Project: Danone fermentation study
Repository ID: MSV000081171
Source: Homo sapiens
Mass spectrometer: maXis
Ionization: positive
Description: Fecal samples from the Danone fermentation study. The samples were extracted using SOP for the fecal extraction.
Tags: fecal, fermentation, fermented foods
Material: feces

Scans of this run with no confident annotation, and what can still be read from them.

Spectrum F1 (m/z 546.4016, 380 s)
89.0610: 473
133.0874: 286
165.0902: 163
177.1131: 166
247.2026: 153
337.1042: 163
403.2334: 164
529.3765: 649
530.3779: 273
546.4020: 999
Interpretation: The ion is C29H56NO8+. This scan alone may not settle the call.

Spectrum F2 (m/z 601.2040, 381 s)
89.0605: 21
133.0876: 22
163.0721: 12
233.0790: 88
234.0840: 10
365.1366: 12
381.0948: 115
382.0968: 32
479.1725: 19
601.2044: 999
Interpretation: Ion formula probably C32H34NaO10+. This scan alone may not settle the call. Estimated probability 0.74.

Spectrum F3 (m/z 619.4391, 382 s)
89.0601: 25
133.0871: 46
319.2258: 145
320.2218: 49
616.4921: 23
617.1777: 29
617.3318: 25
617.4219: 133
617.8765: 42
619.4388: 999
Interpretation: Ion formula probably C31H64NaO10+. Another ion of the same compound would help confirm this.

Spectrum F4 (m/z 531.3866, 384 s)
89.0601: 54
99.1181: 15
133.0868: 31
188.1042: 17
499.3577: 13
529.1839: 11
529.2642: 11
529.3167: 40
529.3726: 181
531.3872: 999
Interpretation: Ion formula probably C27H56NaO8+. Another ion of the same compound would help confirm this.

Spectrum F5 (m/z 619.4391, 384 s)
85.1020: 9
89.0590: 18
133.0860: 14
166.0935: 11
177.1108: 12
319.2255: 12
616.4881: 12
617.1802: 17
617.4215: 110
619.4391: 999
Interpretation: Ion formula probably C31H64NaO10+. Another ion of the same compound would help confirm this.

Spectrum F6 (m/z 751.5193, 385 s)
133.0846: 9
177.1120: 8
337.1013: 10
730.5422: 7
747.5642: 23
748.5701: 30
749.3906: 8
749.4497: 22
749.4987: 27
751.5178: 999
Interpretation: Ion formula probably C37H76NaO13+. Another ion of the same compound would help confirm this.

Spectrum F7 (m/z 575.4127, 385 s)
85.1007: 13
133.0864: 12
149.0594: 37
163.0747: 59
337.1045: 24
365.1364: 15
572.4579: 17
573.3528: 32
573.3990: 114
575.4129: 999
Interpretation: The ion is C29H60NaO9+. Another ion of the same compound would help confirm this.

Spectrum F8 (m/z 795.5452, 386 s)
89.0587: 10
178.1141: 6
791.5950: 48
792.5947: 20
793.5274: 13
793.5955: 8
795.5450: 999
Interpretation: Ion formula probably C39H80NaO14+. Another ion of the same compound would help confirm this.

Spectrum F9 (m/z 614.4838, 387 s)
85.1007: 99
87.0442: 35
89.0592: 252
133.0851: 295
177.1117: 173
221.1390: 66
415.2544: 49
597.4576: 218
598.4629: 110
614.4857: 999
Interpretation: Assigned ions: 597.4576 C31H65O10+, 221.1390 C10H21O5+, 177.1117 C8H17O4+, 133.0851 C6H13O3+, 89.0592 C4H9O2+, 85.1007 C6H13+. [M+NH4]+ of C31H64O10; a weak lead is CCCCCCCCCCCCCOCCOCCOCCOCCOCCOCCOCCOCCOCCO or something close to it. Likely class: Organooxygen compounds. Estimated probability 0.51.
Ranked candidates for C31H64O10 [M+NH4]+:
- CCCCCCCCCCCCCOCCOCCOCCOCCOCCOCCOCCOCCOCCO, p=0.37
- CC(C)CCCCCCCCCCOCCOCCOCCOCCOCCOCCOCCOCCOCCO, p=0.06
- CCCCCCCCCCC(C)COCCOCCOCCOCCOCCOCCOCCOCCOCCO, p=0.04
- none of these, p=0.53

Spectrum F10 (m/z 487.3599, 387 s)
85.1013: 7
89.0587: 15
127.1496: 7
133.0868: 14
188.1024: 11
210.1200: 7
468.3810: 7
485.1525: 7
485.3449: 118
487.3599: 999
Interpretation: Ion formula probably C25H52NaO7+. Another ion of the same compound would help confirm this.

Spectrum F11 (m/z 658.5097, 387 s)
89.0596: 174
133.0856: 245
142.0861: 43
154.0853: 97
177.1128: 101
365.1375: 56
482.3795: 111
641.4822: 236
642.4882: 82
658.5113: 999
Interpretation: Ion formula probably C33H72NO11+. Estimated probability 0.68.

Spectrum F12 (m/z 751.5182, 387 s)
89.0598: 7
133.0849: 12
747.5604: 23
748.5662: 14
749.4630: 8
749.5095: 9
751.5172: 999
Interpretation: The ion is C37H76NaO13+. Another ion of the same compound would help confirm this.

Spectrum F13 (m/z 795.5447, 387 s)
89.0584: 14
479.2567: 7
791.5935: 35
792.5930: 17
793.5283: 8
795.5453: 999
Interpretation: The ion is C39H80NaO14+. Another ion of the same compound would help confirm this.

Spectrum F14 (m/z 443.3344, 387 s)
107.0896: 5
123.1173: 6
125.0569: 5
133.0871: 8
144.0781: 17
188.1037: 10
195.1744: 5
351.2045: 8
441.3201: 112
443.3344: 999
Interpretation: Ion formula probably C23H48NaO6+. Another ion of the same compound would help confirm this.

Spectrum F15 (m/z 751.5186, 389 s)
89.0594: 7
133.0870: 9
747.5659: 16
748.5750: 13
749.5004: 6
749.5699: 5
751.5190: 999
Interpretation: Ion formula probably C37H76NaO13+. Another ion of the same compound would help confirm this.
